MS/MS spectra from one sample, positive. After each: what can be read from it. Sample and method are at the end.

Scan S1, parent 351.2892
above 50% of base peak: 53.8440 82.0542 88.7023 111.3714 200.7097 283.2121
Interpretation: Best ion formula, uncertain: C22H39O3+. This scan alone may not settle the call. Much of the strong signal is not assigned to this ion. The spectrum may be mixed. It comes off at 115 s. Energy setting: 30.

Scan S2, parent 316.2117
20-50%: 97.0646 [C6H9O+] 111.0438 [C6H7O2+] 113.0590 [C6H9O2+] 163.8280 188.8468 218.9395 221.1178 [C13H17O3+ loss of C3H13NO2]
above 50% of base peak: 102.0912 [C5H12NO+] 216.1231 [C10H18NO4+ loss of C6H12O] 316.2118 [precursor]
Interpretation: Ion formula C16H30NO5+; adduct and structure open. This scan alone may not settle the call. It comes off at 117 s. Energy setting: 30.
Structure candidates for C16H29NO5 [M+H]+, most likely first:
COC(=O)CCC(=O)OCCN1C(C)(C)CC(O)CC1(C)C: 15%
other: 85%

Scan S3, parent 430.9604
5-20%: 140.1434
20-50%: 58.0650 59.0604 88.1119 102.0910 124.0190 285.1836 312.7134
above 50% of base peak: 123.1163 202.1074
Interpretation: Low-mass fragments fit 140.1434 C9H18N+, 123.1163 C9H15+, 102.0910 C5H12NO+, 88.1119 C5H14N+, 59.0604 C2H7N2+, 58.0650 C3H8N+. The spectrum may be mixed. It comes off at 117 s. Energy setting: 30.

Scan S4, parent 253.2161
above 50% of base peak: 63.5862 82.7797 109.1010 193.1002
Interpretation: Ion formula C16H29O2+; adduct and structure open. This scan alone may not settle the call. Much of the strong signal is not assigned to this ion. The spectrum may be mixed. It comes off at 114 s. Energy setting: 30.

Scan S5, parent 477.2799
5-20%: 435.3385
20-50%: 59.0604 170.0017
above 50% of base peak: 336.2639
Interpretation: Ion formula C23H43NO7P+; adduct and structure open. What was isolated is the M+1 isotope of that ion. The spectrum may be mixed. It comes off at 119 s. Energy setting: 30.

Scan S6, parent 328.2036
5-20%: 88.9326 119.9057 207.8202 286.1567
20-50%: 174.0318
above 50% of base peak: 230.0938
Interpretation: Ranked ion formulas (unconfirmed): C17H31NO3P+ (48% of fragment height). The spectrum may be mixed. It comes off at 118 s. Energy setting: 30.

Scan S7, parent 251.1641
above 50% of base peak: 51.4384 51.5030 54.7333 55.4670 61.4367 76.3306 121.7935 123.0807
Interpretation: Best ion formula, uncertain: C15H23O3+. This scan alone may not settle the call. Much of the strong signal is not assigned to this ion. The spectrum may be mixed. It comes off at 116 s. Energy setting: 30.

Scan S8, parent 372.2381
5-20%: 60.0805 [C3H10N+] 110.1050 178.9018
20-50%: 88.1119 [C5H14N+] 313.2364 [C18H33O4+ loss of CHNO2]
above 50% of base peak: 85.0282 [C4H5O2+]
Interpretation: Best ion formula, uncertain: C19H34NO6+. This ion alone may not settle the call. The spectrum may be mixed. It comes off at 113 s. Energy setting: 30.

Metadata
Acquired on: Thermo Orbitrap ID-X Tribrid
This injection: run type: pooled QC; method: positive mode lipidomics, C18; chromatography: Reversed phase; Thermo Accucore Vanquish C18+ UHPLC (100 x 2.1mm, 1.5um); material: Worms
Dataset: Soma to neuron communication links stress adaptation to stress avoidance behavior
